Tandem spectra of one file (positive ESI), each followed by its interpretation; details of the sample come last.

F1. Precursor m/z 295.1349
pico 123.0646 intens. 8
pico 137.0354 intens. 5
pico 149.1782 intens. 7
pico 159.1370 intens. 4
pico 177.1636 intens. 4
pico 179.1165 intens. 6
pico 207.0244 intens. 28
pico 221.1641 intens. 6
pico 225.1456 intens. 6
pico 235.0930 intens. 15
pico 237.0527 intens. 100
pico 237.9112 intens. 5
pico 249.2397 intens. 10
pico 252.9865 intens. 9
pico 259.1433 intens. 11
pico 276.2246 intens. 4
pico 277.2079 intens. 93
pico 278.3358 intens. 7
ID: Likely siloxane background ion. A better scan would help confirm this. It comes off at 87.5 min.

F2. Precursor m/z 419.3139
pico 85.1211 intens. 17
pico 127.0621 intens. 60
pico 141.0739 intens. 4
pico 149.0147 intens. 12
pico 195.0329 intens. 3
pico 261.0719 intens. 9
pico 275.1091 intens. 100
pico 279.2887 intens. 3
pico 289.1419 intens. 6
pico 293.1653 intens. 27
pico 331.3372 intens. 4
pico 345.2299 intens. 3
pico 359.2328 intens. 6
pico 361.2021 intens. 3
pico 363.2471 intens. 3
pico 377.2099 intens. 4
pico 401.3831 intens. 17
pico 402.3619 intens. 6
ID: Best ion formula, uncertain: C26H43O4+. A better scan would help confirm this. Much of the strong signal is not assigned to this ion. It comes off at 87.7 min.

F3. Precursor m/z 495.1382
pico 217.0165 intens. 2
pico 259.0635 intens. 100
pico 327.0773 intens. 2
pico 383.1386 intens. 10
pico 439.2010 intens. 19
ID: Tentative formulas, best first: C20H28N2NaO9S+, score 0.08. It comes off at 87.4 min.

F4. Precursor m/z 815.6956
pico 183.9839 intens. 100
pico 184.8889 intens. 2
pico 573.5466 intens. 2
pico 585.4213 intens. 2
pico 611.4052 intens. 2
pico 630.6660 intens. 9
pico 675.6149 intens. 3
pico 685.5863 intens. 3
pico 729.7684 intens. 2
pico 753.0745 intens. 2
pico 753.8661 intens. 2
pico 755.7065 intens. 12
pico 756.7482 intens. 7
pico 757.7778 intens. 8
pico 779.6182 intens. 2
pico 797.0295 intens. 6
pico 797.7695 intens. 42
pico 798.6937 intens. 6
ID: Composition C47H96N2O6P+; not identified further. A better scan would help confirm this. Much of the strong signal is not assigned to this ion. It comes off at 87.6 min.

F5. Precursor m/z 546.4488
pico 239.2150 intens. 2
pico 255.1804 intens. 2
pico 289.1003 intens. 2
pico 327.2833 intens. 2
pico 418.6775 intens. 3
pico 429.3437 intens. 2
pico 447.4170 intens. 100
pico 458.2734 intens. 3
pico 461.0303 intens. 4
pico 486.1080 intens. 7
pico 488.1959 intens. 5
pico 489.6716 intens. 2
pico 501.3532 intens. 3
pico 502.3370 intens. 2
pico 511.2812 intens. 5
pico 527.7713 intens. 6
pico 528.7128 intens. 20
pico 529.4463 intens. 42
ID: Best ion formula, uncertain: C34H60NO4+. It comes off at 87.5 min.
Peak assignments: 447.4170: C30H55O2+ (C4H5NO2 lost); 529.4463: C34H59NO3+•

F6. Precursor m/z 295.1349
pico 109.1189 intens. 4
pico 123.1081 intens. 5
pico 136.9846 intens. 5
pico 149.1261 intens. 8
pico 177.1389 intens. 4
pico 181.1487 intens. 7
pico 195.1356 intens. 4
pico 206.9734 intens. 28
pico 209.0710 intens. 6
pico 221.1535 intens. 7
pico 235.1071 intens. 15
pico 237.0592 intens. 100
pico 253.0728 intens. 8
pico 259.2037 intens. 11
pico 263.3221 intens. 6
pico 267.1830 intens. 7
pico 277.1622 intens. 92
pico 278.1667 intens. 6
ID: Likely siloxane background ion. A better scan would help confirm this. It comes off at 86.5 min.

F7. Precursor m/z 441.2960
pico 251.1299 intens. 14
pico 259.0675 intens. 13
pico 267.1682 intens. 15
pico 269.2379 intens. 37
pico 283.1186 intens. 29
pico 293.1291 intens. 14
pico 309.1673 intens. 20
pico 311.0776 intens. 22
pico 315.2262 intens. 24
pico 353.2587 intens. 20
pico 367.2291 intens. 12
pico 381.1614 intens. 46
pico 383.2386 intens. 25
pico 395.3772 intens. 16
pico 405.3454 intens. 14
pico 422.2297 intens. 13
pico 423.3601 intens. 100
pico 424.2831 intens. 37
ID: Best ion formula, uncertain: C26H42NaO4+. Another ion of the same compound would help confirm this. Much of the strong signal is not assigned to this ion. It comes off at 86.9 min.

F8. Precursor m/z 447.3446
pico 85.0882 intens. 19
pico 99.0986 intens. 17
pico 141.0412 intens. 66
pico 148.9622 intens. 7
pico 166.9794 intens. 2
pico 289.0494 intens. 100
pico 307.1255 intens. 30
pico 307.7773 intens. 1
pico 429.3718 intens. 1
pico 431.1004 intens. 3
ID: Best ion formula, uncertain: C28H47O4+. A better scan would help confirm this. Much of the strong signal is not assigned to this ion. It comes off at 87.5 min.

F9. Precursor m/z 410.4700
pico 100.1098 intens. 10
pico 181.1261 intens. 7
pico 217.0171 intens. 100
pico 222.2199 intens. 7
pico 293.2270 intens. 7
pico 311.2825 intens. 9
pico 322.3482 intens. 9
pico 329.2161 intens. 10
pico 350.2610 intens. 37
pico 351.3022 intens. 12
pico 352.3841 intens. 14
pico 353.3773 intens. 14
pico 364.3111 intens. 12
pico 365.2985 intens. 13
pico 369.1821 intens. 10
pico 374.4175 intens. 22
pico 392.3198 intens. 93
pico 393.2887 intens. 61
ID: Best ion formula, uncertain: C28H60N+. Much of the strong signal is not assigned to this ion. It comes off at 87.8 min.

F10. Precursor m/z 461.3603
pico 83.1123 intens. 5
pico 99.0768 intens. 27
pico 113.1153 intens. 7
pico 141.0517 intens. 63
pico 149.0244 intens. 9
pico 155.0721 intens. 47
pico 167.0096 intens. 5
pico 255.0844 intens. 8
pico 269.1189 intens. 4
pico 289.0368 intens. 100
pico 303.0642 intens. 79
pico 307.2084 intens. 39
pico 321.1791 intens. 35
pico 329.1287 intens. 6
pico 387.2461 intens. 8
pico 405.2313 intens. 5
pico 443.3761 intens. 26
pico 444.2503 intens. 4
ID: Best ion formula, uncertain: C29H49O4+. A better scan would help confirm this. Much of the strong signal is not assigned to this ion. It comes off at 87.9 min.

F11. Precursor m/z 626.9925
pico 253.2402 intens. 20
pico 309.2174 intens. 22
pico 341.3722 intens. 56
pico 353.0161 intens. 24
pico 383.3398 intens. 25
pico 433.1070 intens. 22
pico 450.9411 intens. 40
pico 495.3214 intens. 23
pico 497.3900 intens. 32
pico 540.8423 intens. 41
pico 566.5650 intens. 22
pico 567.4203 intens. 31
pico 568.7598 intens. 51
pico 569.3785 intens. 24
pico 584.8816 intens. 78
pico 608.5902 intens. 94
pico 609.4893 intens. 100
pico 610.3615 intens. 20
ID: Likely inorganic or metal-containing ion. A better scan would help confirm this. It comes off at 87.3 min.

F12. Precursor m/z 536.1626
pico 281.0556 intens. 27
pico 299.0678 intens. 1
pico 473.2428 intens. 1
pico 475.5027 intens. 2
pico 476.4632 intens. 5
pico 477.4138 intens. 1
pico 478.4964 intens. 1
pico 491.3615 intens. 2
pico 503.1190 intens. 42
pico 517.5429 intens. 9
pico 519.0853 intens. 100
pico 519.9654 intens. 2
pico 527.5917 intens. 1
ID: Likely siloxane background ion. A better scan would help confirm this. It comes off at 87.0 min.

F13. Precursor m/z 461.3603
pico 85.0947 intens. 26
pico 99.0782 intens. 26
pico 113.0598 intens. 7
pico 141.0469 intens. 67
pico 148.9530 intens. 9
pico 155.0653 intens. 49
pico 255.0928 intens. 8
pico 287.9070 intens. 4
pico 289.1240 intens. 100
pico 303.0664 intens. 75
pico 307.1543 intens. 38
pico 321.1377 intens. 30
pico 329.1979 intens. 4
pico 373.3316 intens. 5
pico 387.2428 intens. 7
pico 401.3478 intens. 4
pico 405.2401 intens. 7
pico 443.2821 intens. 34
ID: Composition C29H49O4+; not identified further. A better scan would help confirm this. Much of the strong signal is not assigned to this ion. It comes off at 86.9 min.

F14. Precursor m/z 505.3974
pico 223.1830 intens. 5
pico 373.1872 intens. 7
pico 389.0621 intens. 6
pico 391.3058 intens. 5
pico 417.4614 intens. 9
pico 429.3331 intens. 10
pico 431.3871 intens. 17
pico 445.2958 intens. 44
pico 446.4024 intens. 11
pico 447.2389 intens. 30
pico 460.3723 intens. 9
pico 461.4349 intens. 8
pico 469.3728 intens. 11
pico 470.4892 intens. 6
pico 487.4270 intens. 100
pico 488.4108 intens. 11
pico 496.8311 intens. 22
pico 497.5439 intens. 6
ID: Best ion formula, uncertain: C30H53N2O4+. A better scan would help confirm this. Much of the strong signal is not assigned to this ion. It comes off at 87.6 min.

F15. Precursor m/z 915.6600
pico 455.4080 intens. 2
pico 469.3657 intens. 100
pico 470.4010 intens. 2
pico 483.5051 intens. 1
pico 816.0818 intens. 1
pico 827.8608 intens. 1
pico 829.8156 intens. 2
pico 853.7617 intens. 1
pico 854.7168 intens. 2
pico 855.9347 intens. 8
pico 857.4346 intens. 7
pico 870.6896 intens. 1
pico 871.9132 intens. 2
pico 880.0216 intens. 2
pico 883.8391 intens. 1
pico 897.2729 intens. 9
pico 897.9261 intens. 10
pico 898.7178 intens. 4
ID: Best ion formula, uncertain: C56H92NaO8+. A better scan would help confirm this. It comes off at 87.7 min.

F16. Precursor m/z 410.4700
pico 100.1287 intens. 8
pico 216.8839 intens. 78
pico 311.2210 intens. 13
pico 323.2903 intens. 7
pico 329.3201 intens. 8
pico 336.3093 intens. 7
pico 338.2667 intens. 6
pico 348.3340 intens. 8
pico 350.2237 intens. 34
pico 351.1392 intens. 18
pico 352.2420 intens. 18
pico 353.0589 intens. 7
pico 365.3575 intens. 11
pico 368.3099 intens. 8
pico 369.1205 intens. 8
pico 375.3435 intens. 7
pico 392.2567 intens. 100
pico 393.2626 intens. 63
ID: Best ion formula, uncertain: C28H60N+. It comes off at 86.7 min.

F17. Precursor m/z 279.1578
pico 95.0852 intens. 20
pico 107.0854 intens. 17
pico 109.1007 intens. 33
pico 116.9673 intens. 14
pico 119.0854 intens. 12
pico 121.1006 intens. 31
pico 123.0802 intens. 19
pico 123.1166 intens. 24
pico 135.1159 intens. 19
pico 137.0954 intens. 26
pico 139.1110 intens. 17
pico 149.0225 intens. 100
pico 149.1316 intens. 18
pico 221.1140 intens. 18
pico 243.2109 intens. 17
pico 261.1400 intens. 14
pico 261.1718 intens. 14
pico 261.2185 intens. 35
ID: Likely formula C16H22O4 ([M+H]+, ion C16H23O4+). It comes off at 86.5 min.
Peak assignments: 95.0852: C7H11+; 107.0854: C8H11+; 109.1007: C8H13+; 119.0854: C9H11+; 121.1006: C9H13+; 123.0802: C8H11O+; 123.1166: C9H15+; 135.1159: C10H15+; 137.0954: C9H13O+; 139.1110: C9H15O+; 149.0225: C8H5O3+; 149.1316: C11H17+
Candidates for C16H22O4 [M+H]+, with the chance of each: Dibutyl phthalate, CCCCOC(=O)c1ccccc1C(=O)OCCCC 20%; Diisobutyl phthalate, CC(C)COC(=O)c1ccccc1C(=O)OCC(C)C 11%; MEHP, CCCCC(CC)COC(=O)c1ccccc1C(=O)O 6%; Octyl hydrogen phthalate, CCCCCCCCOC(=O)c1ccccc1C(=O)O 4%; something else 59%

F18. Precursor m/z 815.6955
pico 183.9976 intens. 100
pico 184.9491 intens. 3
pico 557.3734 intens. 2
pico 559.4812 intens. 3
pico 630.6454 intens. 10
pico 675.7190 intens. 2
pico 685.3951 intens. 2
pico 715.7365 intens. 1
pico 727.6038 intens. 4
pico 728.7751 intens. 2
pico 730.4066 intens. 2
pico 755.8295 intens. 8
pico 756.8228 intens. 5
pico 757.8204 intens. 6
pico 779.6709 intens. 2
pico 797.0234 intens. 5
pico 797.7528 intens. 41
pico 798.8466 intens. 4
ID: Best ion formula, uncertain: C47H96N2O6P+. Much of the strong signal is not assigned to this ion. It comes off at 86.5 min.

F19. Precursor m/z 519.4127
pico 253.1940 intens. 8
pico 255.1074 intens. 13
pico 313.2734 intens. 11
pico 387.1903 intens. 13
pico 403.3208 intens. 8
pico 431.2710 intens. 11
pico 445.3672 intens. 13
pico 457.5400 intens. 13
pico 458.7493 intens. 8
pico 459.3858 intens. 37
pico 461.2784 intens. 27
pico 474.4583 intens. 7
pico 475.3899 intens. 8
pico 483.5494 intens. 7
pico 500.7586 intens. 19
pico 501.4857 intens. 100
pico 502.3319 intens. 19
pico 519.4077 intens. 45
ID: Best ion formula, uncertain: C31H55N2O4+. A better scan would help confirm this. Much of the strong signal is not assigned to this ion. It comes off at 87.3 min.

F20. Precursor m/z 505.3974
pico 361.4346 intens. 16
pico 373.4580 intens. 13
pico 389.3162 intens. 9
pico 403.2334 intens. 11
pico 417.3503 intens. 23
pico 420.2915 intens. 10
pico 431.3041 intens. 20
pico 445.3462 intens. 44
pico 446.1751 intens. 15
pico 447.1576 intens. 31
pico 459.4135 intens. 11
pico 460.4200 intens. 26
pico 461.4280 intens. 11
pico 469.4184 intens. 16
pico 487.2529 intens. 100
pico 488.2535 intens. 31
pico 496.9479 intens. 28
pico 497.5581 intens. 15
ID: Best ion formula, uncertain: C30H53N2O4+. A better scan would help confirm this. Much of the strong signal is not assigned to this ion. It comes off at 86.6 min.

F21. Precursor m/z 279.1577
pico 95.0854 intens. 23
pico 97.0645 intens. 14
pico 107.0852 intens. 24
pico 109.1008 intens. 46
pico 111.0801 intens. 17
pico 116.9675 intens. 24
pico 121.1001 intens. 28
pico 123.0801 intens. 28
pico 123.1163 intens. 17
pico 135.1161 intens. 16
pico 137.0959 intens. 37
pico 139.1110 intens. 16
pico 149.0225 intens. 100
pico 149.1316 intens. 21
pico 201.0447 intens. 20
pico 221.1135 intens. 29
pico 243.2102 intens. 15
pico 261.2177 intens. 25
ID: Likely formula C16H22O4 ([M+H]+, ion C16H23O4+). It comes off at 87.7 min.
Peak assignments: 95.0854: C7H11+; 97.0645: C6H9O+; 107.0852: C8H11+; 109.1008: C8H13+; 111.0801: C7H11O+; 121.1001: C9H13+; 123.0801: C8H11O+; 123.1163: C9H15+; 135.1161: C10H15+; 137.0959: C9H13O+; 139.1110: C9H15O+; 149.0225: C8H5O3+; 149.1316: C11H17+
Candidates for C16H22O4 [M+H]+, with the chance of each: Dibutyl phthalate, CCCCOC(=O)c1ccccc1C(=O)OCCCC 20%; Diisobutyl phthalate, CC(C)COC(=O)c1ccccc1C(=O)OCC(C)C 8%; MEHP, CCCCC(CC)COC(=O)c1ccccc1C(=O)O 4%; something else 68%

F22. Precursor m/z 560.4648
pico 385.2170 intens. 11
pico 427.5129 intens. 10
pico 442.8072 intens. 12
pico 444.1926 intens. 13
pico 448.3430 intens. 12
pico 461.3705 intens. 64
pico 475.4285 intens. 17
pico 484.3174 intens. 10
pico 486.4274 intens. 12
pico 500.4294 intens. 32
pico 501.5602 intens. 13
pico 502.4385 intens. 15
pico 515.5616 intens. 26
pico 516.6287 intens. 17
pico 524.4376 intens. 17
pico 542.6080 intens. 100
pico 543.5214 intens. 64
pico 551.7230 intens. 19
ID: Best ion formula, uncertain: C35H62NO4+. A better scan would help confirm this. Much of the strong signal is not assigned to this ion. It comes off at 86.5 min.

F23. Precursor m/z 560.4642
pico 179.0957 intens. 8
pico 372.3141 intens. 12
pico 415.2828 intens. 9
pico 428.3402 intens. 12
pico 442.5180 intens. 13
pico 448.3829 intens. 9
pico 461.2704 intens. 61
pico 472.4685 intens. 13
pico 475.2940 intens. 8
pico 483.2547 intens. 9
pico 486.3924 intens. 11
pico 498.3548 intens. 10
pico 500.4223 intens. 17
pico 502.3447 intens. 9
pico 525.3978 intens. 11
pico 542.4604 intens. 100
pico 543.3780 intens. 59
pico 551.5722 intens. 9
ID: Best ion formula, uncertain: C35H62NO4+. It comes off at 87.6 min.

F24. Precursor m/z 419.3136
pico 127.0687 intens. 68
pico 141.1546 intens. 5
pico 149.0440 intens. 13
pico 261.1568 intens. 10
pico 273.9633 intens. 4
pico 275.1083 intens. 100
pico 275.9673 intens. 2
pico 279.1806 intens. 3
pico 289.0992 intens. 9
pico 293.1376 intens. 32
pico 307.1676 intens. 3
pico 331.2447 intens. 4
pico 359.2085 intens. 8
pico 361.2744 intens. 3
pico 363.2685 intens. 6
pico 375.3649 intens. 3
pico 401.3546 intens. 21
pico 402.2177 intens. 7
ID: Best ion formula, uncertain: C26H43O4+. Much of the strong signal is not assigned to this ion. It comes off at 86.7 min.

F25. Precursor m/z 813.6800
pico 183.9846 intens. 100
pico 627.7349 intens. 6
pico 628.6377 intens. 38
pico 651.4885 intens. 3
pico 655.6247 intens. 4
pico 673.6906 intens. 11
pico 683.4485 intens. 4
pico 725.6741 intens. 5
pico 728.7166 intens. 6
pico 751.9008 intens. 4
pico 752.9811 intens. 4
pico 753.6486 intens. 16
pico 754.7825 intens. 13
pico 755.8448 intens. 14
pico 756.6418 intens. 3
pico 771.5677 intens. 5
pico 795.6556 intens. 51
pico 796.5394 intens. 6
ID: Best ion formula, uncertain: C47H94N2O6P+. A better scan would help confirm this. It comes off at 87.6 min.

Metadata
Sample origin: Mus musculus
MS platform: LTQ Orbitrap Velos
Material: lung
Method: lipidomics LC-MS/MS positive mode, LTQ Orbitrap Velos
Time: 1 days
Data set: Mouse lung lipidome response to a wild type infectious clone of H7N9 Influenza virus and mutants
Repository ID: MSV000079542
